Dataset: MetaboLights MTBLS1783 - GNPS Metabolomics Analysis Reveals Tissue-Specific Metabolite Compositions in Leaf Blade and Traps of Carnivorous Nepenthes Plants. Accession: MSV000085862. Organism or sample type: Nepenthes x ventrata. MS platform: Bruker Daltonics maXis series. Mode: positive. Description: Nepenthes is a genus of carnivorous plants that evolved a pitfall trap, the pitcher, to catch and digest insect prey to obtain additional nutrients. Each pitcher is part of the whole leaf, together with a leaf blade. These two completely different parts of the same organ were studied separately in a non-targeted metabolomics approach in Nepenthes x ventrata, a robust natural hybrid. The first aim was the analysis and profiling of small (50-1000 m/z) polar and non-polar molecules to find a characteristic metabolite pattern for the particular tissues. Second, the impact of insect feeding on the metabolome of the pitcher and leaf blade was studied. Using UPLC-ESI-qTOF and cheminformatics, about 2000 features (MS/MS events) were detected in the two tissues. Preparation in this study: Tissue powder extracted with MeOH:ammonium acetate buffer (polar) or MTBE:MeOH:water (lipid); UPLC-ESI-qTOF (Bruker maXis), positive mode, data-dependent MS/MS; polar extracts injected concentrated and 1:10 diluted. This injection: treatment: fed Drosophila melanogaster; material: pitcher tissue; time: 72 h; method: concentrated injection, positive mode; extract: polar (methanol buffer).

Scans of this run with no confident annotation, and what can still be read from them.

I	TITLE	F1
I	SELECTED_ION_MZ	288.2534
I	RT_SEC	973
[57.0703,6] C4H9+
[70.0660,7]
[71.0869,10]
[85.1042,11]
[88.0755,42] C4H10NO+
[105.8610,6]
[106.0856,100] C4H12NO2+ loss of C12H22O
[106.1201,5]
[113.9677,8]
[119.9719,4]
[132.9104,6]
[151.0401,6]
[183.1726,5]
[227.2012,9]
[263.9116,8]
Result: Tentatively Lauryl diethanolamide, CCCCCCCCCCCC(=O)N(CCO)CCO or a related isomer (C16H33NO3, [M+H]+). A better scan would help confirm this.
Chance of each structure for C16H33NO3 [M+H]+: Lauryl diethanolamide, CCCCCCCCCCCC(=O)N(CCO)CCO (42%) | something else (58%)

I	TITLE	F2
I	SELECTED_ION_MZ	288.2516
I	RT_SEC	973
[45.0334,6] C2H5O+
[57.0696,10] C4H9+
[68.9947,9]
[71.0643,9]
[71.0875,3]
[73.0534,8]
[88.0760,13] C4H10NO+
[95.0844,14] C7H11+ loss of C9H23NO3
[106.0859,100] C4H12NO2+ loss of C12H22O
[107.0876,13]
[109.1015,8] C8H13+ loss of C8H21NO3
[144.9627,5]
[150.0328,4]
[171.1106,7]
[203.1135,7]
[227.1990,10] C14H27O2+ loss of C2H7NO
[227.2640,9]
[228.2072,5]
[270.2428,4] C16H32NO2+ loss of H2O
[288.2488,6]
Result: Tentatively Lauryl diethanolamide, CCCCCCCCCCCC(=O)N(CCO)CCO or a related isomer (C16H33NO3, [M+H]+).
Chance of each structure for C16H33NO3 [M+H]+: Lauryl diethanolamide, CCCCCCCCCCCC(=O)N(CCO)CCO (47%) | something else (53%)

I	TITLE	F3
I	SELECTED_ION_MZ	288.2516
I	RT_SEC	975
[45.0325,6] C2H5O+
[57.0703,16] C4H9+
[70.0650,10] C4H8N+
[71.0676,5]
[88.0759,28] C4H10NO+
[89.0811,3]
[95.0840,8]
[99.1189,5]
[106.0862,100] C4H12NO2+ loss of C12H22O
[107.0893,5]
[111.8716,3]
[135.0437,3]
[149.0201,3]
[204.0687,2]
[220.0556,4]
[227.2004,11] C14H27O2+ loss of C2H7NO
[228.2023,6]
[228.9413,3]
[269.2995,3]
[270.2358,4]
[288.2507,9] precursor
Result: Tentatively Lauryl diethanolamide, CCCCCCCCCCCC(=O)N(CCO)CCO or a related isomer (C16H33NO3, [M+H]+). A better scan would help confirm this.
Chance of each structure for C16H33NO3 [M+H]+: Lauryl diethanolamide, CCCCCCCCCCCC(=O)N(CCO)CCO (53%) | something else (47%)

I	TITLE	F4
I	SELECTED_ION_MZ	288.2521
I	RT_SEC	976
[45.0341,5] C2H5O+
[57.0722,4]
[70.0664,4]
[71.0851,5] C5H11+
[74.9070,3]
[81.0703,3]
[86.8840,4]
[88.0754,53] C4H10NO+
[89.0375,5] C7H5+ loss of C9H29NO3
[89.0767,4]
[91.0552,3]
[96.8951,4]
[99.1195,5]
[105.9856,3]
[106.0858,100] C4H12NO2+ loss of C12H22O
[106.1082,5]
[107.0881,12]
[169.0317,3]
[183.1762,3]
[227.1989,15] C14H27O2+ loss of C2H7NO
[230.8770,4]
[288.2539,6] precursor
Result: Tentatively Lauryl diethanolamide, CCCCCCCCCCCC(=O)N(CCO)CCO or a related isomer (C16H33NO3, [M+H]+). A better scan would help confirm this.
Chance of each structure for C16H33NO3 [M+H]+: Lauryl diethanolamide, CCCCCCCCCCCC(=O)N(CCO)CCO (53%) | something else (47%)

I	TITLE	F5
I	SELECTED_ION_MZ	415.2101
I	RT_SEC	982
[69.0694,12] C5H9+
[105.0643,9]
[117.0581,9]
[119.0846,100] C9H11+
[120.0888,21]
[157.0424,7]
[229.1251,7]
[239.9189,6]
[314.9103,7]
[318.2464,8]
[355.9514,7]
[413.3614,5]
Result: Tentative composition C24H31O6+.

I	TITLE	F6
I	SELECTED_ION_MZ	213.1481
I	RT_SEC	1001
[55.0554,33]
[57.0697,78] C4H9+ loss of C8H12O3
[68.0576,14]
[71.0501,13]
[83.0487,14] C5H7O+ loss of C7H14O2
[85.0650,15] C5H9O+ loss of C7H12O2
[91.0548,12] C7H7+ loss of C5H14O3
[93.0682,35]
[95.0867,15]
[107.0843,31]
[107.1056,13]
[109.0627,14]
[111.0434,100] C6H7O2+ loss of C6H14O
[121.1016,12] C9H13+ loss of C3H8O3
[125.0621,46]
[135.0806,18] C9H11O+ loss of C3H10O2
[135.1176,22]
[145.1019,18]
[153.1270,19] C10H17O+ loss of C2H4O2
[181.1225,34] C11H17O2+ loss of CH4O
[182.1233,18]
[196.1429,13]
Result: The ion is C12H21O3+. A better scan would help confirm this.
Chance of each structure for C12H20O3 [M+H]+: Dihydrojasmonic Acid, CCCCCC1C(=O)CCC1CC(=O)O (23%) | 3-hexan-2-yl-4-(methoxymethyl)-2H-furan-5-one, CCCCC(C)C1=C(COC)C(=O)OC1 (3%) | something else (74%)

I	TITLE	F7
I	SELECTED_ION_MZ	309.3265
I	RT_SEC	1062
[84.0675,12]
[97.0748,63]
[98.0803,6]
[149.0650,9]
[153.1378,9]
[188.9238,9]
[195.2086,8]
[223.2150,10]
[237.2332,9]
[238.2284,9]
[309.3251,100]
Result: The ion is C20H41N2+. A better scan would help confirm this.

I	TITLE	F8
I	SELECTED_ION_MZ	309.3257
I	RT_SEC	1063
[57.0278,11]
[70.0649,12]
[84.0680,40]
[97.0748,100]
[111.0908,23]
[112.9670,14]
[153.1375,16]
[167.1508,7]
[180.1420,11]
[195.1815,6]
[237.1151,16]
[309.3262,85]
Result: Tentative composition C20H41N2+. A better scan would help confirm this.

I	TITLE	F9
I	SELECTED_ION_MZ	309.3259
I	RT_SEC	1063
[59.0535,8]
[71.0863,7] C5H11+
[84.0680,8]
[97.0766,59] C5H9N2+
[97.0927,10]
[113.9605,5]
[117.0935,4]
[132.0087,5]
[153.1404,9]
[167.1543,8] C10H19N2+ loss of C10H22
[183.0694,9]
[207.0290,7]
[223.2202,8]
[224.2193,7]
[227.1201,10]
[286.9856,6]
[309.3255,100] precursor
Result: Ion C20H41N2+, likely [M+H]+ of C20H40N2; structure open.
Chance of each structure for C20H40N2 [M+H]+: 2-heptadecyl-4,5-dihydro-1H-imidazole, CCCCCCCCCCCCCCCCCC1=NCCN1 (45%) | 2-heptadecan-2-yl-4,5-dihydro-1H-imidazole, CCCCCCCCCCCCCCCC(C)C1=NCCN1 (4%) | 1-decyl-2-hexyl-3-methyl-2H-imidazole, CCCCCCCCCCN1C=CN(C)C1CCCCCC (3%) | something else (48%)

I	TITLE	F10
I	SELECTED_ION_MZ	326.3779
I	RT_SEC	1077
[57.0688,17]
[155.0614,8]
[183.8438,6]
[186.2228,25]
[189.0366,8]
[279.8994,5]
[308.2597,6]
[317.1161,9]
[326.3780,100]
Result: Tentative composition C22H48N+.

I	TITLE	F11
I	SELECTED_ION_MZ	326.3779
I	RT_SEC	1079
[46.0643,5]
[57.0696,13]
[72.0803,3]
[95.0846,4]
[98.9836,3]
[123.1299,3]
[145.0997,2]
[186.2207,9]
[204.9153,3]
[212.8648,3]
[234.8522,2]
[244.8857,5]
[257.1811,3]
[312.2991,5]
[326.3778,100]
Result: Tentative composition C22H48N+.

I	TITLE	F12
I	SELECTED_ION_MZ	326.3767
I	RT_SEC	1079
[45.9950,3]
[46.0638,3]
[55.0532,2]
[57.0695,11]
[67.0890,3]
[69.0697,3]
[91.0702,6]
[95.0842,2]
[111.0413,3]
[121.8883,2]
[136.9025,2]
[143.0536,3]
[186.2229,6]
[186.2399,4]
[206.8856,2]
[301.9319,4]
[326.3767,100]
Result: Tentative composition C22H48N+.

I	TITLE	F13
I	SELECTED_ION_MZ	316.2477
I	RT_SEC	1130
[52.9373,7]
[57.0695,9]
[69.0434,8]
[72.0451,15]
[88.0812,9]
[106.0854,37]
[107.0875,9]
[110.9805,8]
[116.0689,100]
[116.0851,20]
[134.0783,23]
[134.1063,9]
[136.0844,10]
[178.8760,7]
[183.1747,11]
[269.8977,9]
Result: Tentative composition C17H34NO4+. Much of the strong signal is not assigned to this ion.

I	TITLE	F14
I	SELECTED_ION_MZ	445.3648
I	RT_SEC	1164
[55.0524,9]
[61.9832,7]
[65.0379,15] C5H5+
[71.0836,10]
[83.0863,9] C6H11+
[92.0731,6]
[99.0872,10]
[125.0979,6]
[135.1139,6]
[137.0572,6]
[137.0991,16]
[149.0983,7]
[165.0908,100] C10H13O2+
[167.1247,6]
[188.0843,6]
[189.0883,12]
[189.1666,8]
[199.1146,9]
[203.1052,11]
[253.0194,6]
[289.2179,6]
[297.0381,9]
Result: Tentative composition C29H49O3+. A better scan would help confirm this.

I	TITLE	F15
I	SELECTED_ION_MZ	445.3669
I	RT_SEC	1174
[55.0562,9]
[69.0706,9] C5H9+
[83.0831,12]
[93.0702,11] C7H9+
[121.0078,7]
[131.0852,8] C10H11+
[137.0961,8] C9H13O+
[138.0945,10]
[151.0739,10]
[165.0915,100] C10H13O2+
[165.1207,11]
[166.0922,12]
[177.0892,19]
[189.0862,9]
[191.1074,8]
[353.3538,9]
[402.9917,9]
[404.7408,8]
[411.3156,8]
[417.8367,8]
[427.3586,9]
[445.3659,10] precursor
Result: Tentative composition C29H49O3+. Likely class: Prenol lipids.
